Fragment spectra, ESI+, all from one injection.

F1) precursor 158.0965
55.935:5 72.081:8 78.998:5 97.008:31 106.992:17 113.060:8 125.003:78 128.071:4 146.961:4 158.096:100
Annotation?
Unknown. Retention time: 40 s.

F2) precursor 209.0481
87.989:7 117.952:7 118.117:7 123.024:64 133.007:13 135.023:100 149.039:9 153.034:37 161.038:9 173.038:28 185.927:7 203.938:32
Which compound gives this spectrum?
Reads as calcium adduct ion (CaC9H13O3+). Retention time: 86 s.

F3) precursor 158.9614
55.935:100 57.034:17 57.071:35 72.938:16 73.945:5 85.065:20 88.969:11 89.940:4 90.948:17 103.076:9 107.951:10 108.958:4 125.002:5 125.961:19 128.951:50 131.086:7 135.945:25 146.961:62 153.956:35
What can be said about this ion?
Reads as inorganic or metal-containing ion. Retention time: 88 s.

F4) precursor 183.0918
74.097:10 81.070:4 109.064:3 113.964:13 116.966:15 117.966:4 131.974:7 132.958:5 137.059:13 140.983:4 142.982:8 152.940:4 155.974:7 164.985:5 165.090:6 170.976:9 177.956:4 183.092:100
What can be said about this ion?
Fragments with one fitting formula: 74.097 C4H12N+. Retention time: 125 s.

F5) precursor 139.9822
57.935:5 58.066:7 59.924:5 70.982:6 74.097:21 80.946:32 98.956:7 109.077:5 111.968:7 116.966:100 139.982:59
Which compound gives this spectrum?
Reads as inorganic or metal-containing ion. Retention time: 131 s.

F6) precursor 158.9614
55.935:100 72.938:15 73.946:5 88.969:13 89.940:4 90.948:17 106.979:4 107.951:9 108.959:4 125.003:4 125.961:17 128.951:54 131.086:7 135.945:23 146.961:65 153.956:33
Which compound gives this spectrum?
Reads as inorganic or metal-containing ion. Retention time: 177 s.

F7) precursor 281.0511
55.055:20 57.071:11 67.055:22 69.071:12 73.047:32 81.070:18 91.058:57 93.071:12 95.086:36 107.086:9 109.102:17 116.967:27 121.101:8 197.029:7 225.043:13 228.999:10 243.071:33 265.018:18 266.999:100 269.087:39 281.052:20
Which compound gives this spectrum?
Reads as siloxane background ion. Retention time: 217 s.

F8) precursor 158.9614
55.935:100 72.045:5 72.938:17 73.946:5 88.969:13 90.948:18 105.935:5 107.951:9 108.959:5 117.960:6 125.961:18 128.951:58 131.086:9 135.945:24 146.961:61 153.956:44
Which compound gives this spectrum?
Reads as inorganic or metal-containing ion. Retention time: 270 s.

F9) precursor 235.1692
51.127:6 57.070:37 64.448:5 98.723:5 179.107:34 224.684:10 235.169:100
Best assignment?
Losses from the precursor: C4H8 to 179.107. Fragments: 179.107 C11H15O2+, 57.070 C4H9+. [M+H]+ of C15H22O2; best candidate, uncertain: 3,5-Ditert-butyl-4-hydroxybenzaldehyde, CC(C)(C)c1cc(C=O)cc(C(C)(C)C)c1O. Retention time: 285 s.
Candidates for C15H22O2 [M+H]+, with the chance of each: 0.67 3,5-Ditert-butyl-4-hydroxybenzaldehyde, CC(C)(C)c1cc(C=O)cc(C(C)(C)C)c1O | 0.06 3,5-Di-tert-butylsalicylaldehyde, CC(C)(C)c1cc(C=O)c(O)c(C(C)(C)C)c1 | 0.27 none of these

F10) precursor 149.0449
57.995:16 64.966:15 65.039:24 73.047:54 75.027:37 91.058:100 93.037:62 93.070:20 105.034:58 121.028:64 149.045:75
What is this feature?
Not annotated. Retention time: 307 s.

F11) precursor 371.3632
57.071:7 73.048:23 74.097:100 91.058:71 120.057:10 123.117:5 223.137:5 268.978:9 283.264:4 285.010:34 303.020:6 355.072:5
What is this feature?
Fragments: 283.264 C18H35O2+, 123.117 C9H15+, 74.097 C4H12N+, 57.071 C4H9+. Tentative composition C22H47N2O2+. Much of the strong signal is not assigned to this ion. Retention time: 337 s.

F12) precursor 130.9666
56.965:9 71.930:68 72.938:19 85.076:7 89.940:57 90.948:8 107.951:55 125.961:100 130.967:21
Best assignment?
Reads as inorganic or metal-containing ion. Retention time: 524 s.

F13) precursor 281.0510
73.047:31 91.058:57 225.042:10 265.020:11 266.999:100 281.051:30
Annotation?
Reads as siloxane background ion. Retention time: 561 s.

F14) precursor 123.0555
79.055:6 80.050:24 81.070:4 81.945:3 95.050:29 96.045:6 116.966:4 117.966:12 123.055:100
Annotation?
Losses from the precursor: HCN to 96.045, HNCO to 80.050. Main product ions: 96.045 C5H6NO+, 80.050 C5H6N+. Composition C6H7N2O+; not identified further. Retention time: 569 s.

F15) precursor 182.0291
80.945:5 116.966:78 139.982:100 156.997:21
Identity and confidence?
Reads as inorganic or metal-containing ion. Retention time: 569 s.

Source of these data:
Source: Escherichia coli
Instrument: Q Exactive HF
Genotype: wild type
Treatment: incubated with E. coli CutA
Strain: BW25113
Material: cell extract
Extract: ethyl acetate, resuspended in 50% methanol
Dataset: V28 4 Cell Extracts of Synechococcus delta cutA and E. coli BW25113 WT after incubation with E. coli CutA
Tags: Pulldown, CutA
